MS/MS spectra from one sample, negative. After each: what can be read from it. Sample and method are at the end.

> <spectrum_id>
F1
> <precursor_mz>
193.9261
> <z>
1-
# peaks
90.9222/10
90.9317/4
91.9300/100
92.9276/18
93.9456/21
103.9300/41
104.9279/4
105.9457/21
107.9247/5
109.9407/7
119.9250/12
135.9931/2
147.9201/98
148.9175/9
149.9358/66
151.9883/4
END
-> Likely inorganic or metal-containing ion. Confidence 0.80. RT 9.9 min. Energy setting: 21.5.

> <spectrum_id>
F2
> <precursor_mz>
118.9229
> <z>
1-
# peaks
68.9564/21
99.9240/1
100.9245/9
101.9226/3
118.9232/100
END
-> Likely inorganic or metal-containing ion. Confidence 0.65. The spectrum may be mixed. RT 9.9 min. Energy setting: 21.5.

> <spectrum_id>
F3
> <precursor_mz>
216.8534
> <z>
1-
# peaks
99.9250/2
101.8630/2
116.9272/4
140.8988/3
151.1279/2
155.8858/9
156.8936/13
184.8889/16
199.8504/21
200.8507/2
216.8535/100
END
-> Likely inorganic or metal-containing ion. Confidence 0.80. RT 9.9 min. Energy setting: 21.5.

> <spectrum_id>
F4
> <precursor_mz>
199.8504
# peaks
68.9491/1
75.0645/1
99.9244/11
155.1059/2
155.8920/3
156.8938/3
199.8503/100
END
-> Likely inorganic or metal-containing ion. Confidence 0.80. RT 9.9 min. Energy setting: 21.5.

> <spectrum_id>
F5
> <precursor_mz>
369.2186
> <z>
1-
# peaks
186.8218/14
233.1666/59 = C14H21N2O- (C8H8O2 lost)
295.1826/100 = C19H23N2O- (C3H6O2 lost)
END
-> Ion formula probably C22H29N2O3-. Confidence 0.78. RT 9.9 min. Energy setting: 21.5.

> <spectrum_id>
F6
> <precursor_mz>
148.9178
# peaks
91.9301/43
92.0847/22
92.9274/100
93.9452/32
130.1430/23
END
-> Likely inorganic or metal-containing ion. Confidence 0.65. RT 9.9 min. Energy setting: 21.5.

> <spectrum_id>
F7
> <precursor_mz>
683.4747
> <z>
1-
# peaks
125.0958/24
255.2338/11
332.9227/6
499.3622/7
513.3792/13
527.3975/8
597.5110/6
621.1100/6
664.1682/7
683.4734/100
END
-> Composition C38H67O10-; not identified further. This scan alone may not settle the call. RT 9.9 min. Energy setting: 21.5.

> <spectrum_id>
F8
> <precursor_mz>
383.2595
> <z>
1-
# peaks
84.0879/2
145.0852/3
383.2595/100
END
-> Ion formula probably C25H35O3-. This scan alone may not settle the call. RT 9.9 min. Energy setting: 21.5.

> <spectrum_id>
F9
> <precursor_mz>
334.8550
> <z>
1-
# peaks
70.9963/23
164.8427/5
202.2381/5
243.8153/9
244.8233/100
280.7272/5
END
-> Likely inorganic or metal-containing ion. Confidence 0.65. RT 9.9 min. Energy setting: 21.5.

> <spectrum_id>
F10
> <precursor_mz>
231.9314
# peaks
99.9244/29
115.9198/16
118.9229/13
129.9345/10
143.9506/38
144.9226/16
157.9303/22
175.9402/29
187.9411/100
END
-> Likely inorganic or metal-containing ion. Confidence 0.80. RT 9.9 min. Energy setting: 21.5.

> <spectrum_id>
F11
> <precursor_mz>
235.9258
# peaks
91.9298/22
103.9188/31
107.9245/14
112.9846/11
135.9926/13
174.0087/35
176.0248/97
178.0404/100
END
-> Likely inorganic or metal-containing ion. This scan alone may not settle the call. Confidence 0.78. RT 9.9 min. Energy setting: 21.5.

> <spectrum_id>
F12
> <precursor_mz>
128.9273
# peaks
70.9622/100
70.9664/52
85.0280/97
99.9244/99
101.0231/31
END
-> Likely inorganic or metal-containing ion. Confidence 0.80. The spectrum may be mixed. RT 9.9 min. Energy setting: 21.5.

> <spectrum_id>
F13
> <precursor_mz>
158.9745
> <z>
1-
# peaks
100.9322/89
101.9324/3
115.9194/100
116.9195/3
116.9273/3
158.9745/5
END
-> Likely inorganic or metal-containing ion. Confidence 0.80. RT 10.0 min. Energy setting: 21.5.

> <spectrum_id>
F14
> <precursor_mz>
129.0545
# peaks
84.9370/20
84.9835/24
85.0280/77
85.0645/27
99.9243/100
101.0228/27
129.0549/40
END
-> Not annotated. The spectrum may be mixed. RT 10.0 min. Energy setting: 21.5.

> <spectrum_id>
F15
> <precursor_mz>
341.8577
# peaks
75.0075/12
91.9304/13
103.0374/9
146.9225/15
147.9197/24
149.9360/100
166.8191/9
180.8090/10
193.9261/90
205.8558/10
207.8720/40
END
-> Likely inorganic or metal-containing ion. Confidence 0.80. RT 10.0 min. Energy setting: 21.5.

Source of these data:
Sample origin: Solanum lycopersicum
Mass spectrometer: Thermo Q Exactive Plus Orbitrap
Treatment: control (no waterlogging)
Material: roots
Method: C30 reversed phase, negative mode
Extract: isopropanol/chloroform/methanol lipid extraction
Strain: Moneymaker
Sample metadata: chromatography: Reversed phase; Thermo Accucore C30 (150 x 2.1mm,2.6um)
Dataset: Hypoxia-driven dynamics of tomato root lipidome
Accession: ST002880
